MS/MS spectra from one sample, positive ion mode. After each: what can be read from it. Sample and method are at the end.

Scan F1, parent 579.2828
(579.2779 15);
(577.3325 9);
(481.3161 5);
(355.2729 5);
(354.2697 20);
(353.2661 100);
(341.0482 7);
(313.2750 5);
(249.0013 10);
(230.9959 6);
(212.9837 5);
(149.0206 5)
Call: Probably SQMG 16:0, C25H48O11S, as [M+Na]+. RT = 413 s.
Peaks: 579.2779: C25H48NaO11S+ (precursor) | 230.9959: C8H7O6S+

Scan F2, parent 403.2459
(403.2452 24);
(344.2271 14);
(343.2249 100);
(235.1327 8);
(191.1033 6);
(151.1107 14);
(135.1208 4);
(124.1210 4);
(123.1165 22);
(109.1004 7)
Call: Ion formula probably C22H36NaO5+. RT = 450 s.
Peaks: 403.2452: C22H36NaO5+ (precursor) | 235.1327: C14H19O3+ | 191.1033: C10H16NaO2+ | 151.1107: C10H15O+ | 123.1165: C9H15+ | 109.1004: C8H13+

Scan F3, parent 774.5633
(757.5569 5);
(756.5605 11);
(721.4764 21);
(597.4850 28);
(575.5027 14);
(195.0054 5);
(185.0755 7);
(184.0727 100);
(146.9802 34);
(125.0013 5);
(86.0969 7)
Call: Likely formula C42H80NO9P ([M+H]+, ion C42H81NO9P+). Class: Glycerophospholipids. RT = 589 s.
Peaks: 575.5027: C37H67O4+ | 195.0054: C5H8O6P+ | 184.0727: C5H15NO4P+ | 146.9802: C3HNO6+• | 86.0969: C5H12N+

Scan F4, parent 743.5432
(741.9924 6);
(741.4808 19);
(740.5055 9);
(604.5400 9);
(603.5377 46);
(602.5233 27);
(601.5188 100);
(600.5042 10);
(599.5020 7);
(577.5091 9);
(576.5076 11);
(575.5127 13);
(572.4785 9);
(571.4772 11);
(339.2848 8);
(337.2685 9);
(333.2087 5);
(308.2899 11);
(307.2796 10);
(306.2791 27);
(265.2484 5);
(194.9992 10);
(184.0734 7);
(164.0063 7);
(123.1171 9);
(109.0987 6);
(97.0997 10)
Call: Ion formula probably C41H77NO8P+. Class: Glycerophospholipids. What was isolated is the M+1 isotope of that ion. RT = 597 s

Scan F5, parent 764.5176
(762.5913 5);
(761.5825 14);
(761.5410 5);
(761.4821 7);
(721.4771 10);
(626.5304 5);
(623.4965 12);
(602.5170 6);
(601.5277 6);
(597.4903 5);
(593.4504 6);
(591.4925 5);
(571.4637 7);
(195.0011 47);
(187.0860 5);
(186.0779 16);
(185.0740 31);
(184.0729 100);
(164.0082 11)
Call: Ion formula probably C41H76NNaO8P+. Another ion of the same compound would help confirm this. RT = 601 s.
Peaks: 721.4771: C39H71NaO8P+ loss of C2H5N | 623.4965: C39H68NaO4+ | 601.5277: C36H74O4P+ | 591.4925: C35H68NaO5+ | 164.0082: C2H8NNaO4P+

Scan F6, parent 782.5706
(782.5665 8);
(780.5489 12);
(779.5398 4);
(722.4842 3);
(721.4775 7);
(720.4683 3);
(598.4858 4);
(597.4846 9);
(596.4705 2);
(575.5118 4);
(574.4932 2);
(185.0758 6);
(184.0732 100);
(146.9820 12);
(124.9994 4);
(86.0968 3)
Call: Ion formula probably C44H81NO8P+. Class: Glycerophospholipids. RT = 643 s.
Peaks: 782.5665: C44H81NO8P+ (precursor) | 575.5118: C34H72O4P+ | 184.0732: C5H15NO4P+

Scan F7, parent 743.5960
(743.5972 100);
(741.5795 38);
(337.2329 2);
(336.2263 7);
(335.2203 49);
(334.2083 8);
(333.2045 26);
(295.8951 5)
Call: Ion formula probably C48H80NaO4+. RT = 711 s.
Peaks: 743.5972: C48H80NaO4+ (precursor) | 337.2329: C18H34NaO4+

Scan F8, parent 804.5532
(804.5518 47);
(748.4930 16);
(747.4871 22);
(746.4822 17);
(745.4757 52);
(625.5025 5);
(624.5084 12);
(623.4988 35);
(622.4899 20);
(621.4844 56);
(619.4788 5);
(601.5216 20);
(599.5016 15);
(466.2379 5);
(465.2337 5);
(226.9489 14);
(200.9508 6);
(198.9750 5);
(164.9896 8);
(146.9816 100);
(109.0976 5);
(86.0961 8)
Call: Ion formula probably C44H80NNaO8P+. Class: Glycerophospholipids. RT = 788 s.
Peaks: 804.5518: C44H80NNaO8P+ (precursor) | 747.4871: C41H73NaO8P+ loss of C3H7N | 746.4822: C41H72NaO8P+• | 745.4757: C41H71NaO8P+ loss of C3H9N | 619.4788: C36H69NaO4P+ | 198.9750: C5H5NaO5P+ | 146.9816: C2H5NaO4P+ | 86.0961: C5H12N+

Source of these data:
Source given for the study: food metagenome
Acquired on: maXis
Study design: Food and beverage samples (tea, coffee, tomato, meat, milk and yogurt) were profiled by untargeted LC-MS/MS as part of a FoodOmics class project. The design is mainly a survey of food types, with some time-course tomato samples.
Extract: ethanol
Material: Green tea
Method: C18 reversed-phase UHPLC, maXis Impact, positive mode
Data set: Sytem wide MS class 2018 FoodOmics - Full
